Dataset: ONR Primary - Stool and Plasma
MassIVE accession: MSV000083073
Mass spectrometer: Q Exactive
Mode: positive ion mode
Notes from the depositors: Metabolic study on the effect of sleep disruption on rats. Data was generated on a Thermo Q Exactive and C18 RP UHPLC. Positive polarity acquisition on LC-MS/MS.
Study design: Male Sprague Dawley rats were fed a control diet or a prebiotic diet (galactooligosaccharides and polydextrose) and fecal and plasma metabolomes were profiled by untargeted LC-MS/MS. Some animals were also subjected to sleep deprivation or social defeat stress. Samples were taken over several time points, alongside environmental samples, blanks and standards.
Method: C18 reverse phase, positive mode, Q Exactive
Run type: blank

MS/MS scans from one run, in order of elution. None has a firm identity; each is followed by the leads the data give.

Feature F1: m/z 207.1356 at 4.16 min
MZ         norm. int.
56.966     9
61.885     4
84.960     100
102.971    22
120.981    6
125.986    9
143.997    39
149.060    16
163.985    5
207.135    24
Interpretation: Composition C11H20NaO2+; not identified further. This ion alone may not settle the call. Much of the strong signal is not assigned to this ion.

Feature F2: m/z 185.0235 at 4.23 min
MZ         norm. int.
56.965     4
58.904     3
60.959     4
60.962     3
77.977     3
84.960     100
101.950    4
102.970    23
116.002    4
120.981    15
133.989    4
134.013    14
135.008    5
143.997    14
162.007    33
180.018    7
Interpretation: Reads as calcium adduct ion (CaC5H9N2O3+).

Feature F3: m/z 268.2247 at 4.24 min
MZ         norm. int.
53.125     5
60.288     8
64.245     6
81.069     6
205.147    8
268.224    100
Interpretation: Ion formula probably C14H31NNaO2+. This ion alone may not settle the call.

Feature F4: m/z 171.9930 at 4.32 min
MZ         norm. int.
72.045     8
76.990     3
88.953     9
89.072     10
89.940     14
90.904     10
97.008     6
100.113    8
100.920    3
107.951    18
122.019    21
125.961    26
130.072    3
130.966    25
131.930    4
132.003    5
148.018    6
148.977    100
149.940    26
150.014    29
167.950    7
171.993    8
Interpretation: Reads as inorganic or metal-containing ion.

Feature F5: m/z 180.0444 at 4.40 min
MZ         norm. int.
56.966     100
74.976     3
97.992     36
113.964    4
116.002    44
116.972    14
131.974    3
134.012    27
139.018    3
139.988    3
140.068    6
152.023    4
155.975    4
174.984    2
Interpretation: Reads as calcium adduct ion (CaC6H10N3O+).

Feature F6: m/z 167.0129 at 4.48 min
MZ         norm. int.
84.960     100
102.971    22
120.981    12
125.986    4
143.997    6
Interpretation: Reads as inorganic or metal-containing ion.

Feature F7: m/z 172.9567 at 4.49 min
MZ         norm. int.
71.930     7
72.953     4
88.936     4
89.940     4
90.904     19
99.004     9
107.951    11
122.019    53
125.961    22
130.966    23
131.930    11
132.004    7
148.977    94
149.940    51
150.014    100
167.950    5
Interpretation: Reads as inorganic or metal-containing ion.

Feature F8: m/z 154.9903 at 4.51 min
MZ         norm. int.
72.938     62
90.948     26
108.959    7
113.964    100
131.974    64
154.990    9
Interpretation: Reads as inorganic or metal-containing ion.

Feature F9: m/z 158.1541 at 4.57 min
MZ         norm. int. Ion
51.040     1
55.935     3
57.071     12         C4H9+ loss of C5H11NO
72.938     2
76.929     3
76.934     4
90.977     2
97.008     5
102.092    39         C5H12NO+ loss of C4H8
106.992    4
116.107    2          C6H14NO+ loss of C3H6
116.962    2
117.960    12
125.002    11
128.951    4
135.945    3
135.970    7
146.961    2
148.976    2
158.154    100        precursor
Interpretation: Ion C9H20NO+, likely [M+H]+ of C9H19NO; structure open.

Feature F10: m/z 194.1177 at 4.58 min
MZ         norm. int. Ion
58.066     17         C3H8N+ loss of C8H8O2
102.970    2
107.049    2          C7H7O+ loss of C4H9NO
111.969    3
116.968    2
129.979    3
135.044    58         C8H7O2+ loss of C3H9N
136.047    4
148.977    2
194.117    100        precursor
Interpretation: [M]+ of C11H16NO2; best candidate, uncertain: (4-carboxyphenyl)methyl-trimethylazanium, C[N+](C)(C)Cc1ccc(C(=O)O)cc1.
Candidates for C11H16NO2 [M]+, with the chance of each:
- (4-carboxyphenyl)methyl-trimethylazanium, C[N+](C)(C)Cc1ccc(C(=O)O)cc1 0.58
- (3-carboxyphenyl)methyl-trimethylazanium, C[N+](C)(C)Cc1cccc(C(=O)O)c1 0.06
- not listed 0.36

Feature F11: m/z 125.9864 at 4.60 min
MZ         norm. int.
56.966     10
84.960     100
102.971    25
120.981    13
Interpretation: Reads as calcium adduct ion (CaC3H4NO2+).

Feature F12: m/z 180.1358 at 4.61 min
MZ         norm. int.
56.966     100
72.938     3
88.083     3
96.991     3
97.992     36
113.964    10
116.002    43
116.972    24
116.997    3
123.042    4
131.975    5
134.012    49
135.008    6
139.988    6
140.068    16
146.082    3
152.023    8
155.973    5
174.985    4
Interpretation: Composition C9H19NNaO+; not identified further. This ion alone may not settle the call. Much of the strong signal is not assigned to this ion.

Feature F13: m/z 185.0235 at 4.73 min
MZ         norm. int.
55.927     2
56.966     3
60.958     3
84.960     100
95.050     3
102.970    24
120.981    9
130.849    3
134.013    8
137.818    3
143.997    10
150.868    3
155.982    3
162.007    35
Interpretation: Reads as calcium adduct ion (CaC5H9N2O3+).

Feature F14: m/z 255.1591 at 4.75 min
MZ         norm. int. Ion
57.071     11         C4H9+ loss of C10H14O4
83.086     5          C6H11+ loss of C8H12O4
84.960     15
95.086     5          C7H11+ loss of C7H12O4
102.970    7
109.102    18         C8H13+ loss of C6H10O4
137.097    9          C9H13O+ loss of C5H10O3
139.075    15         C8H11O2+ loss of C6H12O2
149.132    10         C11H17+ loss of C3H6O4
151.030    6
151.148    17         C11H19+ loss of C3H4O4
167.142    11
176.938    9
193.160    7          C13H21O+ loss of CH2O3
195.138    100        C12H19O2+ loss of C2H4O2
196.141    13
204.934    7
222.944    7
232.928    23
250.938    20
255.161    7          precursor
Interpretation: Ion C14H23O4+, likely [M+H]+ of C14H22O4; structure open.

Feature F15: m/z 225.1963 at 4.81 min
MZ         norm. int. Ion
58.053     4
61.040     7
83.086     8          C6H11+ from *C1CCCCC1
84.960     8
100.113    38         C6H14N+ from *NC1CCCCC1
119.961    5
143.118    6          C7H15N2O+ from *NC(=O)NC1CCCCC1
162.007    19
202.158    6
225.196    100        precursor
Interpretation: Likely Dicyclohexylurea, O=C(NC1CCCCC1)NC1CCCCC1 (C13H24N2O, [M+H]+). Likely class: Organic carbonic acids and derivatives.
Candidates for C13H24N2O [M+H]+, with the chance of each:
- Dicyclohexylurea, O=C(NC1CCCCC1)NC1CCCCC1 0.88
- not listed 0.12

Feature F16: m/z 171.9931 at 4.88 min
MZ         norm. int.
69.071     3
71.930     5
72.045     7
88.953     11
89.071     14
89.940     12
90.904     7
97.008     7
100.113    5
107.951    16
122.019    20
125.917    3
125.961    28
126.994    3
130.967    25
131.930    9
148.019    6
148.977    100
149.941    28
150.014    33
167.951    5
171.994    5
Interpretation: Reads as inorganic or metal-containing ion.

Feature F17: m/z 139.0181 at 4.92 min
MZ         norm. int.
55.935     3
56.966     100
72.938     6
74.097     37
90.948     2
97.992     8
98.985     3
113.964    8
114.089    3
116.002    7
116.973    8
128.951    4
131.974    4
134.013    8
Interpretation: Reads as inorganic or metal-containing ion.

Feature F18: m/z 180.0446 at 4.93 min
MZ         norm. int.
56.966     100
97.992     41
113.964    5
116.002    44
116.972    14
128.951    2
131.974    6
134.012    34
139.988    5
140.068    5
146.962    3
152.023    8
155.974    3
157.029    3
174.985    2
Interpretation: Reads as calcium adduct ion (CaC6H10N3O+).

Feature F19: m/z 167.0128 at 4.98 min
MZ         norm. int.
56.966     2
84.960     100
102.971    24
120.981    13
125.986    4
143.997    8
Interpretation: Reads as inorganic or metal-containing ion.

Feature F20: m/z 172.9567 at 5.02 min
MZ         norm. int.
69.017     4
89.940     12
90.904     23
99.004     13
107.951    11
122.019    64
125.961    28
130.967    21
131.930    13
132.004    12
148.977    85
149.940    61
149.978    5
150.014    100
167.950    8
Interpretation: Reads as inorganic or metal-containing ion.

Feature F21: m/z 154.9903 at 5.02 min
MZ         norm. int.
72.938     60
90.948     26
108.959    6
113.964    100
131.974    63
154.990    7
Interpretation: Reads as inorganic or metal-containing ion.

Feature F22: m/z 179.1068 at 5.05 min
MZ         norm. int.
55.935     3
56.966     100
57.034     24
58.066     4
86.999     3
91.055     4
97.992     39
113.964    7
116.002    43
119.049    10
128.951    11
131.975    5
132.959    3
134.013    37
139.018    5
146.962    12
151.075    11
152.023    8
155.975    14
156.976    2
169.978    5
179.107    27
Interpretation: Ion formula probably C11H15O2+. This scan alone may not settle the call. Much of the strong signal is not assigned to this ion.
